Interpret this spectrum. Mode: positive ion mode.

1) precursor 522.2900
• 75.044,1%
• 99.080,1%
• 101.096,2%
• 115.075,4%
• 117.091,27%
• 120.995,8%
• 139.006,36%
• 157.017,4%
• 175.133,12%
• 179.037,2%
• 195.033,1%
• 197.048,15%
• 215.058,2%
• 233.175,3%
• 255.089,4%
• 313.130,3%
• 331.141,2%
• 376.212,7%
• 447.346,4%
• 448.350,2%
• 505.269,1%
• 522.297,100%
Fragments with one fitting formula: 117.091 C6H13O2+, 115.075 C6H11O2+, 101.096 C6H13O+. Formula: undetermined. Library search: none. It comes off at 5.4 min.

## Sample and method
Source given for the study: environmental samples
MS platform: Q Exactive
Preparation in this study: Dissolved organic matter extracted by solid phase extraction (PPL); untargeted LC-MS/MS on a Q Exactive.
This injection: material: coral reef dissolved organic matter (PPL extract); setting: coral reef incubation experiment; extract: solid phase extraction PPL
Dataset: Coral reef DOM - REACTOME Hawaii 2017
Accession: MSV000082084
